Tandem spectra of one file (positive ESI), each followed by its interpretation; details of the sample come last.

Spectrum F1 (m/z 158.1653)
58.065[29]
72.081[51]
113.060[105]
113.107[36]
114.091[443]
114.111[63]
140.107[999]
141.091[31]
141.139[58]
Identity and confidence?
Fragments with one fitting formula: 141.139 C8H17N2+, 72.081 C4H10N+. Eluted at 49.7 min.

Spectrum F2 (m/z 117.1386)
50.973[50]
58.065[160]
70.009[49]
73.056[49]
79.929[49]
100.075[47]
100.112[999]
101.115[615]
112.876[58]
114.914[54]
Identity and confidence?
Fragments with one fitting formula: 100.112 C6H14N+, 58.065 C3H8N+. Eluted at 53.1 min.

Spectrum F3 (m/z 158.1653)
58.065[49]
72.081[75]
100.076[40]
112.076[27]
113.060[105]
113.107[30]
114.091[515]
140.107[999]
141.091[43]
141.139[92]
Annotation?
Fragments with one fitting formula: 141.139 C8H17N2+, 72.081 C4H10N+. Eluted at 51.3 min.

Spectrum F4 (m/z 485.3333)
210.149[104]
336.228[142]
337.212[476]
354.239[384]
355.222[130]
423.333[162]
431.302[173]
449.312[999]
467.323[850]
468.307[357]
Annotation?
Unassigned. Eluted at 52.8 min.

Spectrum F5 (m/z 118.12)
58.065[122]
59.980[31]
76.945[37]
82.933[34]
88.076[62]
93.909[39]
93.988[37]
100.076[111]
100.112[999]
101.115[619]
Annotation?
Fragments with one fitting formula: 58.065 C3H8N+. Eluted at 51.5 min.

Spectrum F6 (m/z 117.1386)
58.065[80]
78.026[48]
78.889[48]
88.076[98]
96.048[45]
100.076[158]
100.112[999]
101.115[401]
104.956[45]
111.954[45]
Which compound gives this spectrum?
Fragments with one fitting formula: 100.112 C6H14N+, 58.065 C3H8N+. Eluted at 51.3 min.

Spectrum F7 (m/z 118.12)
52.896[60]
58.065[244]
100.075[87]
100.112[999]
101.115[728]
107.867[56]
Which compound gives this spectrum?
Fragments with one fitting formula: 58.065 C3H8N+. Eluted at 54.8 min.

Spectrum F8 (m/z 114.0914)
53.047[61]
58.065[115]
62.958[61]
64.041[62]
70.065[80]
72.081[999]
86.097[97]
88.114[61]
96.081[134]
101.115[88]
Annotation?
Fragments with one fitting formula: 96.081 C6H10N+, 86.097 C5H12N+, 72.081 C4H10N+, 70.065 C4H8N+, 58.065 C3H8N+. Eluted at 50.4 min.

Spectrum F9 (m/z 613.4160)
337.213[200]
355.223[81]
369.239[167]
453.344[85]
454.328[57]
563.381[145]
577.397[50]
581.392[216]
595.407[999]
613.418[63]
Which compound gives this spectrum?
Not annotated. Eluted at 57.0 min.

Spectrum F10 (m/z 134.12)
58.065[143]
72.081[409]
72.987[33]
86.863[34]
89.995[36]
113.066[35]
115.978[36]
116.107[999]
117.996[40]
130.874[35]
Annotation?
Unassigned. Eluted at 56.1 min.

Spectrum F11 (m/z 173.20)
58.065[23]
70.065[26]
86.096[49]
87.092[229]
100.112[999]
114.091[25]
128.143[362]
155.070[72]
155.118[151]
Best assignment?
Fragments with one fitting formula: 128.143 C8H18N+, 100.112 C6H14N+, 87.092 C4H11N2+. Eluted at 50.5 min.

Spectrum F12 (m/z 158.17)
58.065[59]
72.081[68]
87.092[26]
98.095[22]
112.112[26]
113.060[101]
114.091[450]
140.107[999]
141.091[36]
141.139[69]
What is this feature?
No confident match or formula. Eluted at 55.6 min.

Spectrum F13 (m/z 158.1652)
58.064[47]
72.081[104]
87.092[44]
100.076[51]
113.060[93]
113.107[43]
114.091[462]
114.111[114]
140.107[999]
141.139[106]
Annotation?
Fragments with one fitting formula: 141.139 C8H17N2+, 72.081 C4H10N+. Eluted at 49.1 min.

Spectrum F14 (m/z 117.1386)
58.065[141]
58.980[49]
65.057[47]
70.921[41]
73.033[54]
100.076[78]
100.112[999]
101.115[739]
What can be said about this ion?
Fragments with one fitting formula: 100.112 C6H14N+, 58.065 C3H8N+. Eluted at 54.2 min.

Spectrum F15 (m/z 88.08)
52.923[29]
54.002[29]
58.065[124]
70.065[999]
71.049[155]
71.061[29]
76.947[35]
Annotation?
Unknown. Eluted at 54.8 min.

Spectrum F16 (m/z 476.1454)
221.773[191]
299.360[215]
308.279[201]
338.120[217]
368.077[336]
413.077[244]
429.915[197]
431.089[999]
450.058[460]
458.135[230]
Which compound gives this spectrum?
No confident match or formula. Eluted at 56.6 min.

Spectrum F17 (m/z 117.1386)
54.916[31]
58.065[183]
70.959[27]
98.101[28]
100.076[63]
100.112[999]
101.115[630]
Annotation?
Fragments with one fitting formula: 100.112 C6H14N+, 58.065 C3H8N+. Eluted at 53.7 min.

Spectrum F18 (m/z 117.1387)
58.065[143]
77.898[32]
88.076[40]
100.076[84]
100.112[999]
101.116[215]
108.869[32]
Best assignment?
Fragments with one fitting formula: 100.112 C6H14N+, 58.065 C3H8N+. Eluted at 48.8 min.

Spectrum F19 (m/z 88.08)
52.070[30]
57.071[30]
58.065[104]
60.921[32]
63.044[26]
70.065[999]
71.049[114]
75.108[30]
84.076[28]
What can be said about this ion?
Not annotated. Eluted at 54.3 min.

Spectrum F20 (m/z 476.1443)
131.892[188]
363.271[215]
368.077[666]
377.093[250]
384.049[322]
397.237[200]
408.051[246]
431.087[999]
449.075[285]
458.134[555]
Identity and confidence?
Not annotated. Eluted at 58.1 min.

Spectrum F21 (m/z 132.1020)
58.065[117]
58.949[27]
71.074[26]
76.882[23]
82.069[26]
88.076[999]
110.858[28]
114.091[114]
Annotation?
Fragments with one fitting formula: 88.076 C4H10NO+, 58.065 C3H8N+. Eluted at 57.1 min.

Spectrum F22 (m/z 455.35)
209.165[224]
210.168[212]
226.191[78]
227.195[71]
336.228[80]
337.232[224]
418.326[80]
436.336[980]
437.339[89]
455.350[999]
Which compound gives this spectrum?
Best ion formula, uncertain: C24H45N4O4+. What was isolated is the M+2 isotope of that ion. Eluted at 52.5 min.

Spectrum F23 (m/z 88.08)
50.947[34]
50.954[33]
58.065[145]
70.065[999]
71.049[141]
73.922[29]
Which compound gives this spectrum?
No annotation. Eluted at 56.0 min.

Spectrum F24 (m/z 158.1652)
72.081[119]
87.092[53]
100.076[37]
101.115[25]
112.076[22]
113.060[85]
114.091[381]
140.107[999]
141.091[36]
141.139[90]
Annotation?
Fragments with one fitting formula: 141.139 C8H17N2+, 87.092 C4H11N2+, 72.081 C4H10N+. Eluted at 53.4 min.

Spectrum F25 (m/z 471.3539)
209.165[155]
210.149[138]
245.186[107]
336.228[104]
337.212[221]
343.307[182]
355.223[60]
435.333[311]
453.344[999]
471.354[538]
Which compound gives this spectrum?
Not annotated. Eluted at 49.8 min.

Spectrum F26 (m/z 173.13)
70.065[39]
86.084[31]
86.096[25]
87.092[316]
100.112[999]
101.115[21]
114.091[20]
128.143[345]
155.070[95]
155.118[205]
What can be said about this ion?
Fragments with one fitting formula: 100.112 C6H14N+, 87.092 C4H11N2+. Eluted at 49.1 min.

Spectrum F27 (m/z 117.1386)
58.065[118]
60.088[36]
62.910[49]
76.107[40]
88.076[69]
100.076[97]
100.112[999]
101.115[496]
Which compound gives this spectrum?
Fragments with one fitting formula: 100.112 C6H14N+, 58.065 C3H8N+. Eluted at 51.8 min.

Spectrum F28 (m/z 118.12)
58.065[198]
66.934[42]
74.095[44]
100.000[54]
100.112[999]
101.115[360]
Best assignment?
Fragments with one fitting formula: 58.065 C3H8N+. Eluted at 48.8 min.

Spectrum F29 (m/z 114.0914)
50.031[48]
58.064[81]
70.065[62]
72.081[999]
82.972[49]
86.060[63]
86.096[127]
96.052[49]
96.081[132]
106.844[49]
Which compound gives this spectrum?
Fragments with one fitting formula: 96.081 C6H10N+, 86.096 C5H12N+, 86.060 C4H8NO+, 72.081 C4H10N+, 70.065 C4H8N+, 58.064 C3H8N+. Eluted at 49.9 min.

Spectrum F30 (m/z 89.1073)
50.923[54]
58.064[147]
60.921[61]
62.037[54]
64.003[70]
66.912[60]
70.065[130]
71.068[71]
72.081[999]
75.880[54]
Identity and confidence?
Fragments with one fitting formula: 72.081 C4H10N+, 58.064 C3H8N+. Eluted at 54.6 min.

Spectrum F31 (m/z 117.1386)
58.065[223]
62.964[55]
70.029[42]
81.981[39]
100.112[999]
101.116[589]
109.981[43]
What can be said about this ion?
Fragments with one fitting formula: 100.112 C6H14N+, 58.065 C3H8N+. Eluted at 54.8 min.

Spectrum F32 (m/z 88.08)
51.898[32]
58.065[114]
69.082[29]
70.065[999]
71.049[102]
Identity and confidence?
No confident match or formula. Eluted at 56.6 min.

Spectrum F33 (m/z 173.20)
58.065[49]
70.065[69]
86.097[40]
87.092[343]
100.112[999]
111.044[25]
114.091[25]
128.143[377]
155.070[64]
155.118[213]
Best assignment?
Fragments with one fitting formula: 128.143 C8H18N+, 100.112 C6H14N+, 87.092 C4H11N2+. Eluted at 49.1 min.

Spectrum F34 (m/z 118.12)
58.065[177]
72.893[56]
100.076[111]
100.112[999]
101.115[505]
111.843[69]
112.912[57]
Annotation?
Fragments with one fitting formula: 58.065 C3H8N+. Eluted at 50.5 min.

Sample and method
Source given for the study: environmental samples
Mass spectrometer: LTQ Orbitrap Velos Pro
Microcosm type: biotic
Time: day 28
Health: hydraulic fracturing unimpacted
Treatment: DBNPA biocide
Setting: West Elk stream
Material: stream water
Title: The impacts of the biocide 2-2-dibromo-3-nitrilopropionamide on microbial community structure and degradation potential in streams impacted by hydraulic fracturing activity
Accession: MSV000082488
